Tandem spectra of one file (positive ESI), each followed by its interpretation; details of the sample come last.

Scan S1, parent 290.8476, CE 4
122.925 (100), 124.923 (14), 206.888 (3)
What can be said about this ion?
Likely inorganic or metal-containing ion.

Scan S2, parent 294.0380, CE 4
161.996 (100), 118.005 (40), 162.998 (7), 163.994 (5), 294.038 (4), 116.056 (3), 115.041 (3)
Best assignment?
Precursor loses C5H8O4 to 161.996, C6H8O6 to 118.005. Formula: undetermined. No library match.

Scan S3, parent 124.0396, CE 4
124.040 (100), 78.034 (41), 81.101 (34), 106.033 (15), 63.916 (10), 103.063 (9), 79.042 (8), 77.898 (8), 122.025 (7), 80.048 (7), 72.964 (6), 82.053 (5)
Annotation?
Tentatively nicotinic acid, O=C(O)c1cccnc1 (C6H5NO2, [M+H]+).

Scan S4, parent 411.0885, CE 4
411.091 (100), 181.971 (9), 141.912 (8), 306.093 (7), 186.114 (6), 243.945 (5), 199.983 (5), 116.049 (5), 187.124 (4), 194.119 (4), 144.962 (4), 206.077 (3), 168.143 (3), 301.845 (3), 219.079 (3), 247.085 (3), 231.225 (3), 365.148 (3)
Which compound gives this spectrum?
Formula: undetermined. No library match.

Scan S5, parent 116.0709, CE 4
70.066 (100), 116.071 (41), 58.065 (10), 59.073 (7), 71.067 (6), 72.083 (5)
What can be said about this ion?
Likely formula C5H9NO2 ([M+H]+, ion C5H10NO2+).
Fragment ions: 58.065 C3H8N+ (loss of C2H2O2) | 70.066 C4H8N+ (loss of CH2O2) | 116.071 C5H10NO2+ (precursor)
Structure candidates for C5H9NO2 [M+H]+, most likely first: Proline, O=C(O)C1CCCN1 0.23 | 4-iminopentanoic acid, CC(=N)CCC(=O)O 0.06 | not listed 0.71

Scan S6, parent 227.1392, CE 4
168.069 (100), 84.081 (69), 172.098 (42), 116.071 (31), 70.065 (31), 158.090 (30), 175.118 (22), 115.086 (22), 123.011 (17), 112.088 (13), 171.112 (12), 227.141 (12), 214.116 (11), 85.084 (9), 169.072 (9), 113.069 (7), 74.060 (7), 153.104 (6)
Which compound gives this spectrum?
Ion formula probably C11H19N2O3+.
Fragment ions: 70.065 C4H8N+ | 74.060 C3H8NO+ | 84.081 C5H10N+ | 115.086 C5H11N2O+ | 116.071 C5H10NO2+ | 172.098 C8H14NO3+ (loss of C3H5N) | 227.141 C11H19N2O3+ (precursor)

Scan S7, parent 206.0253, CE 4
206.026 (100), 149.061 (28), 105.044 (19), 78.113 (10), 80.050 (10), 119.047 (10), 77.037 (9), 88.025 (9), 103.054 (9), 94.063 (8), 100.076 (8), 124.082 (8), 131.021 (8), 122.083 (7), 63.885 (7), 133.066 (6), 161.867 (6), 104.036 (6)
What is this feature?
Small ions: 80.050 C5H6N+. Formula: undetermined. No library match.

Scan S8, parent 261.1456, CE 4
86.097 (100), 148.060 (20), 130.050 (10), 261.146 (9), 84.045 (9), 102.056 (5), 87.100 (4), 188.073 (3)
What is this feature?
[M+H]+ of C11H20N2O5; probably Leu-Glu, CC(C)CC(N)C(=O)NC(CCC(=O)O)C(=O)O or a near isomer.
Fragment ions: 84.045 C4H6NO+ | 86.097 C5H12N+ | 130.050 C5H8NO3+ | 148.060 C5H10NO4+ | 261.146 C11H21N2O5+ (precursor)
Structure candidates for C11H20N2O5 [M+H]+, most likely first: Leu-Glu, CC(C)CC(N)C(=O)NC(CCC(=O)O)C(=O)O 0.88 | not listed 0.12

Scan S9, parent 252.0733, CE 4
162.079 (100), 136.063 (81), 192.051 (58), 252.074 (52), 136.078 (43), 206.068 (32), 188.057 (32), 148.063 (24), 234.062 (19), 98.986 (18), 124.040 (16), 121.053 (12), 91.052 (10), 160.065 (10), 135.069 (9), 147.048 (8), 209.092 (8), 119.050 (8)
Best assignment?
Tentatively 2-(9H-purin-6-ylamino)butanedioic acid, O=C(O)CC(Nc1ncnc2[nH]cnc12)C(=O)O (C9H9N5O4, [M+H]+).
Fragment ions: 121.053 C7H7NO+• | 124.040 C6H6NO2+ | 136.063 C5H6N5+ | 148.063 C8H8N2O+• | 162.079 C7H8N5+ (loss of C2H2O4) | 188.057 C8H6N5O+ (loss of CH2O2 + H2O) | 192.051 C7H6N5O2+ (loss of C2H4O2) | 206.068 C8H8N5O2+ (loss of CH2O2) | 234.062 C9H8N5O3+ (loss of H2O) | 252.074 C9H10N5O4+ (precursor)
Structure candidates for C9H9N5O4 [M+H]+, most likely first: 2-(9H-purin-6-ylamino)butanedioic acid, O=C(O)CC(Nc1ncnc2[nH]cnc12)C(=O)O 0.67 | not listed 0.33

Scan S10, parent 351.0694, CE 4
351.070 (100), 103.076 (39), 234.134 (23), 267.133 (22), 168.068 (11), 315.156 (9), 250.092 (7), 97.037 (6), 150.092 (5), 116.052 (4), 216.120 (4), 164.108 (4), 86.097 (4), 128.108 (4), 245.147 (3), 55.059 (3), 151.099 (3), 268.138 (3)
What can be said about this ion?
Small ions: 150.092 C9H12NO+, 103.076 C5H11O2+, 86.097 C5H12N+. Formula: undetermined. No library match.

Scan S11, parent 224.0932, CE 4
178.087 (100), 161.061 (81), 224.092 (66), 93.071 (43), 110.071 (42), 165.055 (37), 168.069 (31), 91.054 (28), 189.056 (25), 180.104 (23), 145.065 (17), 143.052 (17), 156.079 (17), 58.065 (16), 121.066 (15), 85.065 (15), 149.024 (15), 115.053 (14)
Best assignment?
Precursor loses H2O + NH3 to 189.056, CO2 to 180.104. Small ions: 91.054 C7H7+, 85.065 C5H9O+, 58.065 C3H8N+. Possible markers: 91.054 (benzyl or tropylium). Formula: undetermined. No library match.

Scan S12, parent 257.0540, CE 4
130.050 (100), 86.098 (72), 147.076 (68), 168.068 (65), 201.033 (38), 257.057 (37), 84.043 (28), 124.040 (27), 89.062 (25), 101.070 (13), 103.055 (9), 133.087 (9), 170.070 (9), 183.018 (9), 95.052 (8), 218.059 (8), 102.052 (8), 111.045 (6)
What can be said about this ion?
Composition C8H14KN2O5+; not identified further. This ion alone may not settle the call.

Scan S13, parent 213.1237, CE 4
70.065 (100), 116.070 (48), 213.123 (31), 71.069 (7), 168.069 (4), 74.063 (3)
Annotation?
[M+H]+ of C10H16N2O3; probably Pro-Pro, O=C(O)C1CCCN1C(=O)C1CCCN1 or a near isomer.
Fragment ions: 70.065 C4H8N+ | 116.070 C5H10NO2+ (loss of C5H7NO) | 213.123 C10H17N2O3+ (precursor)
Structure candidates for C10H16N2O3 [M+H]+, most likely first: Pro-Pro, O=C(O)C1CCCN1C(=O)C1CCCN1 0.73 | not listed 0.27

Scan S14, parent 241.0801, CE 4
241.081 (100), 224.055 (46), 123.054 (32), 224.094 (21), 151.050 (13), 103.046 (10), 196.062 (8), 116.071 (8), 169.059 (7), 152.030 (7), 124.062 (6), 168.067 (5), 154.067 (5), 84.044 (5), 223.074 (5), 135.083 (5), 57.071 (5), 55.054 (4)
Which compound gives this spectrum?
Ion formula probably C8H14N2NaO5+.

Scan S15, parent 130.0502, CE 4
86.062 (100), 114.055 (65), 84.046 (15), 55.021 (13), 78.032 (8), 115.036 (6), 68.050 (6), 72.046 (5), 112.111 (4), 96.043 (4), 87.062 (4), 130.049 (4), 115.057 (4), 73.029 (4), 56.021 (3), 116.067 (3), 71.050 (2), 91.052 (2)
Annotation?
Composition C5H8NO3+; not identified further. May be an in-source fragment.

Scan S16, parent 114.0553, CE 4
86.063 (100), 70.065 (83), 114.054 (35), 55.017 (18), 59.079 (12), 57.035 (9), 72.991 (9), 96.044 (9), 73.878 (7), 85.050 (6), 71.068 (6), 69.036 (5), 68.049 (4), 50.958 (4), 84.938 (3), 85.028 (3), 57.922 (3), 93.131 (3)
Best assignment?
Likely formula C5H7NO2 ([M+H]+, ion C5H8NO2+).

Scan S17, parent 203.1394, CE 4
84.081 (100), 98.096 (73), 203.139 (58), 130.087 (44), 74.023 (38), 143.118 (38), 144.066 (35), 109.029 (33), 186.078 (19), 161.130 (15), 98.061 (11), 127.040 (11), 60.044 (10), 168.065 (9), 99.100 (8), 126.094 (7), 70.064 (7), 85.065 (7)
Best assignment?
Likely formula C9H18N2O3 ([M+H]+, ion C9H19N2O3+). Likely class: Carboxylic acids and derivatives.
Fragment ions: 60.044 C2H6NO+ | 74.023 C2H4NO2+ | 84.081 C5H10N+ | 85.065 C5H9O+ | 98.061 C5H8NO+ | 98.096 C6H12N+ | 109.029 C6H5O2+ (loss of C3H14N2O) | 130.087 C6H12NO2+ (loss of C3H7NO) | 143.118 C7H15N2O+ (loss of C2H4O2) | 144.066 C6H10NO3+ (loss of C3H9N) | 161.130 C7H17N2O2+ (loss of C2H2O) | 203.139 C9H19N2O3+ (precursor)
Structure candidates for C9H18N2O3 [M+H]+, most likely first: N2-acetyl,N6-methyllysine, CNCCCCC(NC(C)=O)C(=O)O 0.45 | not listed 0.55

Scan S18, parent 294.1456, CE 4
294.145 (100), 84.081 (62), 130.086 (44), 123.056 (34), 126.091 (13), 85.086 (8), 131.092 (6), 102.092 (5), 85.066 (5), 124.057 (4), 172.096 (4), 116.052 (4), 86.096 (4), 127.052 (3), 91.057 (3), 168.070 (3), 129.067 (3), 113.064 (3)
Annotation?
Likely formula C14H20N3O4 ([M]+, ion C14H20N3O4+).
Fragment ions: 84.081 C5H10N+ | 85.066 C5H9O+ | 86.096 C5H12N+ | 102.092 C5H12NO+ | 123.056 C6H7N2O+ | 126.091 C7H12NO+ | 129.067 C5H9N2O2+ | 130.086 C6H12NO2+ | 294.145 C14H20N3O4+ (precursor)
Structure candidates for C14H20N3O4 [M]+, most likely first: CC(=O)NC(CCCC[n+]1cccc(C(N)=O)c1)C(=O)O (in silico) 0.16 | not listed 0.84

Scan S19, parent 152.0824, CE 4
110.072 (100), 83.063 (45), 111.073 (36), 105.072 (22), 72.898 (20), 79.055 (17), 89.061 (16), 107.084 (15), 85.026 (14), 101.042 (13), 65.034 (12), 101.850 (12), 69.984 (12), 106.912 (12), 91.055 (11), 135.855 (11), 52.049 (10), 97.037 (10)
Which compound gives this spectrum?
Composition C7H10N3O+; not identified further. May be an in-source fragment. Much of the strong signal is not assigned to this ion.

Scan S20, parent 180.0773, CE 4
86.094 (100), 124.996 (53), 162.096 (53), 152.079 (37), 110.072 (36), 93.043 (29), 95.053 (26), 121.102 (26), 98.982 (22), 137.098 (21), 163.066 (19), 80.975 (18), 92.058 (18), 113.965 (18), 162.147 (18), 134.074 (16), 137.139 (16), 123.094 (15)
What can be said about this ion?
Ion formula probably C8H10N3O2+. Much of the strong signal is not assigned to this ion.

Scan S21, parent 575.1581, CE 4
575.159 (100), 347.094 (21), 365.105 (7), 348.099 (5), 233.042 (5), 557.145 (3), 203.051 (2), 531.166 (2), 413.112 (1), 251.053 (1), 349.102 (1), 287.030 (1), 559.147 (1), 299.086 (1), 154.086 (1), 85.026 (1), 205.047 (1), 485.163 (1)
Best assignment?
Ion formula probably C22H32NaO16+.

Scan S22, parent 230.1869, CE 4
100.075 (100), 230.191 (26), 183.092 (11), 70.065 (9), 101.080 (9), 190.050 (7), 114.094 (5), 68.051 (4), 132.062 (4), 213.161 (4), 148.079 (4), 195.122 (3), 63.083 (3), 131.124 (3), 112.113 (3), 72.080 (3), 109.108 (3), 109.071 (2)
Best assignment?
Ion formula probably C11H24N3O2+.
Fragment ions: 70.065 C4H8N+ | 100.075 C5H10NO+ | 213.161 C11H21N2O2+ (loss of NH3)

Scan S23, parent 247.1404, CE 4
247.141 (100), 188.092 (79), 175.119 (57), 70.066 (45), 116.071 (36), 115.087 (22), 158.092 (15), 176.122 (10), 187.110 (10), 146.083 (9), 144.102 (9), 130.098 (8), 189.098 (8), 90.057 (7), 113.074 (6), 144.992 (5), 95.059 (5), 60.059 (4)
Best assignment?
Likely formula C9H18N4O4 ([M+H]+, ion C9H19N4O4+).
Fragment ions: 115.087 C5H11N2O+ | 116.071 C5H10NO2+ | 130.098 C5H12N3O+ | 144.102 C7H14NO2+ | 158.092 C6H12N3O2+ (loss of C3H7NO2) | 175.119 C6H15N4O2+ (loss of C3H4O2) | 188.092 C8H14NO4+ (loss of CH5N3) | 189.098 C6H13N4O3+ (loss of C3H6O) | 247.141 C9H19N4O4+ (precursor)
Structure candidates for C9H18N4O4 [M+H]+, most likely first: CC(O)C(=O)NC(CCCNC(=N)N)C(=O)O (in silico) 0.19 | not listed 0.81

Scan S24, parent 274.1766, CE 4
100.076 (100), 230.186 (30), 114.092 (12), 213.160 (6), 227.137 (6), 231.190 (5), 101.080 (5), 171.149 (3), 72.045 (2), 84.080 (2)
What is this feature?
Ion formula probably C12H24N3O4+.
Fragment ions: 100.076 C5H10NO+ | 114.092 C6H12NO+ | 213.160 C11H21N2O2+ (loss of CH3NO2) | 230.186 C11H24N3O2+ (loss of CO2)
Structure candidates for C12H23N3O4 [M+H]+, most likely first: N1-acetyl,N8-malonylspermidine, CC(=O)NCCCNCCCCNC(=O)CC(=O)O 0.10 | N1-malonyl,N8-acetylspermidine, CC(=O)NCCCCNCCCNC(=O)CC(=O)O 0.10 | not listed 0.80

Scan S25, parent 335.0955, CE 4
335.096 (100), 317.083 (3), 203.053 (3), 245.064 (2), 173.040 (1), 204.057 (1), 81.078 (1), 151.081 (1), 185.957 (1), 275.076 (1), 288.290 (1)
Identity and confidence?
Likely formula C11H20O10 ([M+Na]+, ion C11H20NaO10+).
